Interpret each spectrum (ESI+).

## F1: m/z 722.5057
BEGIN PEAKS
x=57.0705 y=14 (C4H9+)
x=71.0859 y=29 (C5H11+)
x=85.1014 y=24 (C6H13+)
x=87.0441 y=18 (C4H7O2+)
x=89.0598 y=100 (C4H9O2+)
x=121.0647 y=18 (C8H9O+)
x=123.0805 y=7 (C8H11O+)
x=133.0859 y=49 (C6H13O3+)
x=147.0812 y=10 (C10H11O+)
x=149.0961 y=7 (C10H13O+)
x=247.2069 y=10 (C17H27O+)
x=291.2325 y=22 (C19H31O2+)
x=308.7199 y=10
x=313.2056 y=10
x=313.2377 y=21 (C18H33O4+)
x=313.2752 y=9
x=358.7926 y=7
x=692.3954 y=8
END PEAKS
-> Tentatively CCCCCCCCCc1ccc(OCCOCCOCCOCCOCCOCCOCCOCCOCCOCCOCCO)cc1 or a related isomer (C37H68O12, [M+NH4]+). Class: Phenol ethers. Confidence 0.52. RT 5.6 min.
Candidates for C37H68O12 [M+NH4]+, with the chance of each: CCCCCCCCCc1ccc(OCCOCCOCCOCCOCCOCCOCCOCCOCCOCCOCCO)cc1 0.37 | CCCCCCC(C)(C)c1ccc(OCCOCCOCCOCCOCCOCCOCCOCCOCCOCCOCCO)cc1 0.11 | CCC(C)CCC(CC)c1ccc(OCCOCCOCCOCCOCCOCCOCCOCCOCCOCCOCCO)cc1 0.06 | something else 0.46

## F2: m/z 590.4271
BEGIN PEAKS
x=57.0705 y=15 (C4H9+)
x=71.0859 y=38 (C5H11+)
x=85.1014 y=22 (C6H13+)
x=87.0442 y=13 (C4H7O2+)
x=89.0599 y=100
x=93.0701 y=4
x=121.0650 y=26 (C8H9O+)
x=133.0861 y=59
x=135.0806 y=3
x=147.0806 y=11 (C10H11O+)
x=149.0966 y=5 (C10H13O+)
x=165.0912 y=15 (C10H13O2+)
x=177.1125 y=12
x=209.1177 y=5 (C12H17O3+)
x=247.2058 y=21 (C17H27O+)
x=291.2322 y=28 (C19H31O2+)
x=335.2585 y=3
END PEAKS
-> Tentatively CCCCCCCCCc1ccc(OCCOCCOCCOCCOCCOCCOCCOCCO)cc1 or a related isomer (C31H56O9, [M+NH4]+). Class: Phenol ethers. Confidence 0.52. RT 5.7 min.
Candidates for C31H56O9 [M+NH4]+, with the chance of each: CCCCCCCCCc1ccc(OCCOCCOCCOCCOCCOCCOCCOCCO)cc1 0.30 | CCCCCCC(C)(C)c1ccc(OCCOCCOCCOCCOCCOCCOCCOCCO)cc1 0.20 | something else 0.50

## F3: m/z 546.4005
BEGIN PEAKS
x=57.0704 y=16 (C4H9+)
x=71.0859 y=36 (C5H11+)
x=85.1014 y=22 (C6H13+)
x=87.0442 y=11 (C4H7O2+)
x=89.0599 y=100
x=93.0700 y=4
x=121.0649 y=32 (C8H9O+)
x=133.0861 y=56
x=147.0810 y=7 (C10H11O+)
x=165.0915 y=18 (C10H13O2+)
x=177.1128 y=14
x=209.1179 y=6 (C12H17O3+)
x=247.2059 y=20 (C17H27O+)
x=291.2323 y=21 (C19H31O2+)
x=335.2599 y=5
x=403.2336 y=8 (C20H35O8+ (C9H21N lost))
x=529.3734 y=5 (C29H53O8+ (NH3 lost))
END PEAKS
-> Tentatively CCCCCCCCCc1ccc(OCCOCCOCCOCCOCCOCCOCCO)cc1 or a related isomer (C29H52O8, [M+NH4]+). Class: Benzene and substituted derivatives. Confidence 0.52. RT 5.7 min.
Candidates for C29H52O8 [M+NH4]+, with the chance of each: CCCCCCCCCc1ccc(OCCOCCOCCOCCOCCOCCOCCO)cc1 0.22 | CCCCCCC(C)(C)c1ccc(OCCOCCOCCOCCOCCOCCOCCO)cc1 0.18 | something else 0.60

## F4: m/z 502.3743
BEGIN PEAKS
x=57.0705 y=20 (C4H9+)
x=71.0859 y=47 (C5H11+)
x=85.1013 y=30 (C6H13+)
x=87.0444 y=9 (C4H7O2+)
x=89.0599 y=100
x=93.0702 y=3
x=119.0861 y=4 (C9H11+)
x=121.0650 y=50 (C8H9O+)
x=133.0861 y=65
x=147.0804 y=9 (C10H11O+)
x=154.9131 y=4
x=163.0566 y=4
x=165.0913 y=29 (C10H13O2+)
x=177.1129 y=8
x=209.1176 y=13 (C12H17O3+)
x=247.2060 y=16 (C17H27O+)
x=248.0301 y=4
x=271.1539 y=4 (C14H23O5+)
x=291.2320 y=23
x=308.0739 y=4
x=359.2067 y=27 (C18H31O7+ (C9H21N lost))
x=485.3467 y=4 (C27H49O7+ (NH3 lost))
END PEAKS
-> Tentatively CCCCCCCCCc1ccc(OCCOCCOCCOCCOCCOCCO)cc1 or a related isomer (C27H48O7, [M+NH4]+). Class: Benzene and substituted derivatives. Confidence 0.51. RT 5.7 min.
Candidates for C27H48O7 [M+NH4]+, with the chance of each: CCCCCCC(C)(C)c1ccc(OCCOCCOCCOCCOCCOCCO)cc1 0.21 | CCCCCCCCCc1ccc(OCCOCCOCCOCCOCCOCCO)cc1 0.14 | something else 0.65

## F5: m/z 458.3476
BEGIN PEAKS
x=57.0705 y=28 (C4H9+)
x=71.0859 y=52 (C5H11+)
x=85.1014 y=37 (C6H13+)
x=89.0599 y=100
x=93.0703 y=10 (C7H9+)
x=119.0860 y=7 (C9H11+)
x=120.0917 y=6
x=121.0648 y=85 (C8H9O+)
x=130.1078 y=6
x=133.0862 y=58
x=147.0804 y=8 (C10H11O+)
x=165.0915 y=44 (C10H13O2+)
x=169.1306 y=6
x=177.1130 y=8
x=209.1176 y=19 (C12H17O3+)
x=247.2051 y=10 (C17H27O+)
x=253.7397 y=8
x=291.2326 y=12
x=315.1808 y=65 (C16H27O6+ (C9H21N lost))
x=441.3181 y=8
END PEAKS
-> Tentatively CCCCCCCCCc1ccc(OCCOCCOCCOCCOCCO)cc1 or a related isomer (C25H44O6, [M+NH4]+). Class: Benzene and substituted derivatives. Confidence 0.51. RT 5.7 min.
Candidates for C25H44O6 [M+NH4]+, with the chance of each: CCCCCCC(C)(C)c1ccc(OCCOCCOCCOCCOCCO)cc1 0.28 | CCCCCCCCCc1ccc(OCCOCCOCCOCCOCCO)cc1 0.14 | something else 0.58

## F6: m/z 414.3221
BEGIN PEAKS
x=57.0704 y=24 (C4H9+)
x=69.0706 y=6 (C5H9+)
x=71.0859 y=59 (C5H11+)
x=85.1014 y=44 (C6H13+)
x=89.0599 y=68
x=93.0701 y=10 (C7H9+)
x=119.0854 y=5 (C9H11+)
x=121.0649 y=92 (C8H9O+)
x=133.0861 y=31
x=147.0808 y=5 (C10H11O+)
x=165.0913 y=49 (C10H13O2+)
x=174.0406 y=5 (C6H8NO5+)
x=209.1178 y=17 (C12H17O3+)
x=247.2062 y=6
x=271.1543 y=100 (C14H23O5+ (C9H21N lost))
x=291.2329 y=7
x=386.6708 y=4
x=397.2981 y=6
END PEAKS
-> C23H44NO5+; most likely C23H40O5 as [M+NH4]+. No structure assigned. Confidence 0.97. RT 5.7 min.
Candidates for C23H40O5 [M+NH4]+, with the chance of each: CCCCCCC(C)(C)c1ccc(OCCOCCOCCOCCO)cc1 0.30 | something else 0.70

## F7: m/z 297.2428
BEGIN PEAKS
x=55.0185 y=4
x=55.0548 y=7 (C4H7+)
x=57.0341 y=7 (C3H5O+)
x=57.0705 y=17 (C4H9+)
x=67.0547 y=19 (C5H7+)
x=69.0701 y=20 (C5H9+)
x=71.0859 y=21 (C5H11+)
x=79.0546 y=7 (C6H7+)
x=81.0701 y=52 (C6H9+)
x=83.0857 y=14 (C6H11+)
x=85.0649 y=5 (C5H9O+)
x=85.1013 y=10 (C6H13+)
x=93.0701 y=15 (C7H9+)
x=95.0856 y=54 (C7H11+)
x=97.0650 y=4 (C6H9O+)
x=97.1012 y=12 (C7H13+)
x=107.0860 y=13 (C8H11+ (C10H22O3 lost))
x=109.1014 y=23 (C8H13+ (C10H20O3 lost))
x=111.0805 y=3
x=111.1167 y=4
x=121.1015 y=20 (C9H13+ (C9H20O3 lost))
x=123.1167 y=12 (C9H15+ (C9H18O3 lost))
x=125.0964 y=7 (C8H13O+ (C10H20O2 lost))
x=135.1165 y=16 (C10H15+ (C8H18O3 lost))
x=137.1325 y=6 (C10H17+ (C8H16O3 lost))
x=149.1326 y=5 (C11H17+ (C7H16O3 lost))
x=153.1276 y=6 (C10H17O+ (C8H16O2 lost))
x=155.1430 y=15 (C10H19O+ (C8H14O2 lost))
x=161.0965 y=6 (C11H13O+ (C7H20O2 lost))
x=183.1386 y=10 (C11H19O2+ (C7H14O lost))
x=183.1744 y=24 (C12H23O+ (C6H10O2 lost))
x=197.1542 y=19 (C12H21O2+ (C6H12O lost))
x=233.2255 y=4
x=251.2373 y=100 (C17H31O+ (CH2O2 lost))
x=261.2215 y=6 (C18H29O+ (2 H2O lost))
x=279.2333 y=23
END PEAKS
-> Composition C18H33O3+; not identified further. A better scan would help confirm this. Confidence 0.98. RT 5.8 min.

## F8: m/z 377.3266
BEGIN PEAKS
x=57.0705 y=75 (C4H9+)
x=71.0859 y=63 (C5H11+)
x=85.1013 y=45 (C6H13+)
x=89.0599 y=100
x=115.0867 y=16
x=123.0807 y=7 (C8H11O+)
x=133.0859 y=48
x=138.0555 y=5
x=177.1111 y=7
x=195.1233 y=32 (C8H19O5+ (C13H26 lost))
x=278.3274 y=5
x=298.6924 y=6
x=313.2357 y=19
END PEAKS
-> Tentatively 2-[2-[2-(2-tridecoxyethoxy)ethoxy]ethoxy]ethanol, CCCCCCCCCCCCCOCCOCCOCCOCCO or a related isomer (C21H44O5, [M+H]+). Class: Organooxygen compounds. Confidence 0.57. RT 5.9 min.
Candidates for C21H44O5 [M+H]+, with the chance of each: 2-[2-[2-(2-tridecoxyethoxy)ethoxy]ethoxy]ethanol, CCCCCCCCCCCCCOCCOCCOCCOCCO 0.57 | something else 0.43

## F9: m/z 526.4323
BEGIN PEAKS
x=57.0704 y=15 (C4H9+)
x=57.0730 y=3
x=71.0859 y=11 (C5H11+)
x=85.1013 y=8 (C6H13+)
x=89.0599 y=100
x=120.1469 y=4
x=133.0860 y=63
x=137.8710 y=4
x=177.1120 y=12
x=193.9210 y=4
x=213.1458 y=4
x=313.2253 y=12
x=313.2629 y=8
x=327.2019 y=25 (C14H31O8+ (C13H29N lost))
x=347.7338 y=5
x=389.1696 y=4
x=511.9961 y=4
END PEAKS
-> Tentatively CCCCCCCCCCCCCOCCOCCOCCOCCOCCOCCOCCO or a related isomer (C27H56O8, [M+NH4]+). Class: Organooxygen compounds. Confidence 0.69. RT 6.1 min.
Candidates for C27H56O8 [M+NH4]+, with the chance of each: CCCCCCCCCCCCCOCCOCCOCCOCCOCCOCCOCCO 0.69 | CC(C)CCCCCCCCCCOCCOCCOCCOCCOCCOCCOCCO 0.04 | something else 0.27

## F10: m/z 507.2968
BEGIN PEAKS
x=89.0597 y=8 (C4H9O2+)
x=155.8993 y=8
x=203.9883 y=7
x=250.3141 y=7
x=313.2349 y=24 (C16H34NaO4+ (C7H14O4S lost))
x=427.3401 y=100 (C23H48NaO5+ (SO3 lost))
x=477.3423 y=7
END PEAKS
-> Tentatively CCCCCCCCCCCCCCCOCCOCCOCCOCCOS(=O)(=O)O or a related isomer (C23H48O8S, [M+Na]+). Class: Organic sulfuric acids and derivatives. This ion alone may not settle the call. Confidence 0.58. RT 6.3 min.

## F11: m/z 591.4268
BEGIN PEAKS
x=57.9491 y=4
x=81.0704 y=16 (C6H9+)
x=95.0856 y=5 (C7H11+)
x=107.8864 y=5
x=166.2012 y=4
x=242.1869 y=5
x=304.0802 y=4
x=313.2181 y=15
x=411.3620 y=100 (C29H47O+ (C6H12O6 lost))
x=429.3742 y=6 (C29H49O2+ (C6H10O5 lost))
x=473.0437 y=5
x=497.2532 y=5
END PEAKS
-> C35H59O7+; most likely C35H58O7 as [M+H]+. No structure assigned. Confidence 0.80. RT 6.4 min.
Candidates for C35H58O7 [M+H]+, with the chance of each: CCC(CCC(C)C1CCC2C3C(=O)C=C4CC(OC5OC(CO)C(O)C(O)C5O)CCC4(C)C3CCC12C)C(C)C 0.13 | something else 0.87

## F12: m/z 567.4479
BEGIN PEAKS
x=57.0704 y=28 (C4H9+)
x=69.0705 y=6 (C5H9+)
x=71.0859 y=23 (C5H11+)
x=83.0857 y=5 (C6H11+)
x=85.1014 y=15 (C6H13+)
x=89.0598 y=100 (C4H9O2+)
x=91.8954 y=6
x=117.0912 y=8 (C6H13O2+)
x=133.0857 y=37 (C6H13O3+)
x=250.8568 y=6
x=553.4869 y=8
END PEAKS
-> Tentatively CCCCCCCCCCCCCCOCCOCCOCCOCCOCCOCCOCCOCCO or a related isomer (C30H62O9, [M+H]+). Class: Organooxygen compounds. Confidence 0.50. RT 6.5 min.
Candidates for C30H62O9 [M+H]+, with the chance of each: CCCCCCCCCCCCCCOCCOCCOCCOCCOCCOCCOCCOCCO 0.50 | something else 0.50

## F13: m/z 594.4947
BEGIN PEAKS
x=55.0549 y=12 (C4H7+)
x=55.9020 y=5
x=59.0719 y=4
x=62.0603 y=5
x=64.0123 y=4
x=73.0652 y=100 (C4H9O+)
x=79.9621 y=6
x=145.1225 y=12 (C8H17O2+)
x=243.1228 y=6 (C12H19O5+)
x=315.3445 y=7
x=446.2322 y=6
END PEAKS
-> Best ion formula, uncertain: C32H68NO8+. Confidence 0.50. RT 6.5 min.

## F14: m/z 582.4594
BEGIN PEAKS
x=60.9356 y=5
x=89.0598 y=17 (C4H9O2+)
x=133.0865 y=6 (C6H13O3+)
x=283.2638 y=100 (C18H35O2+)
x=313.1837 y=18
x=325.9290 y=5
x=454.5369 y=5
x=531.7058 y=5
END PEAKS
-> [M+NH4]+ of C30H60O9; probably CCCCCCCCCCCCCCCC(=O)OCCOCCOCCOCCOCCOCCOCCO or a near isomer. Class: Fatty Acyls. Confidence 0.71. RT 6.7 min.
Candidates for C30H60O9 [M+NH4]+, with the chance of each: CCCCCCCCCCCCCCCC(=O)OCCOCCOCCOCCOCCOCCOCCO 0.71 | something else 0.29

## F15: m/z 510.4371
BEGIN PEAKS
x=57.0705 y=18 (C4H9+)
x=71.0107 y=6
x=71.0859 y=14 (C5H11+)
x=85.1011 y=12 (C6H13+)
x=89.0599 y=100
x=133.0860 y=54
x=177.1121 y=10
x=283.1756 y=30 (C12H27O7+)
END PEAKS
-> Tentatively CCCCCCCCCCCCCCCOCCOCCOCCOCCOCCOCCO or a related isomer (C27H56O7, [M+NH4]+). Class: Organooxygen compounds. Confidence 0.65. RT 6.7 min.
Candidates for C27H56O7 [M+NH4]+, with the chance of each: CCCCCCCCCCCCCCCOCCOCCOCCOCCOCCOCCO 0.65 | something else 0.35

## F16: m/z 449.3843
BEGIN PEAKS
x=57.0704 y=26 (C4H9+)
x=69.0704 y=5 (C5H9+)
x=71.0860 y=22 (C5H11+)
x=83.0853 y=7 (C6H11+)
x=85.1015 y=15 (C6H13+)
x=89.0599 y=100
x=104.8638 y=7
x=133.0862 y=41
x=151.0954 y=7
x=160.9239 y=6
x=321.3488 y=7
x=381.6511 y=7
x=403.2626 y=6
END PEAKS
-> Tentatively CCCCCCCCCCCCCCCOCCOCCOCCOCCOCCO or a related isomer (C25H52O6, [M+H]+). Class: Organooxygen compounds. Confidence 0.61. RT 6.8 min.
Candidates for C25H52O6 [M+H]+, with the chance of each: CCCCCCCCCCCCCCCOCCOCCOCCOCCOCCO 0.61 | something else 0.39

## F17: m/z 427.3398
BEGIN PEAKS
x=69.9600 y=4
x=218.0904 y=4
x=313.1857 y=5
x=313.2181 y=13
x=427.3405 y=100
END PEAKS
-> Composition C23H48NaO5+; not identified further. This ion alone may not settle the call. RT 6.8 min.

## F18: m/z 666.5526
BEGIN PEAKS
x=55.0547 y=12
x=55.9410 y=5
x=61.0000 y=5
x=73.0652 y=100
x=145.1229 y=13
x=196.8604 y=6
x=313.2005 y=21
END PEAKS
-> Ranked ion formulas (unconfirmed): C36H76NO9+ (76% of fragment height). If C36H76NO9+: main product ions: 313.2005 C17H29O5+, 145.1229 C8H17O2+, 73.0652 C4H9O+, 55.0547 C4H7+. RT 6.9 min.

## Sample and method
Organism: Homo sapiens
Acquired on: Q Exactive
This injection: material: skin swab
Project: Pharm vs Control Skin study
Tags: Skin, Metabolomics, Drugs
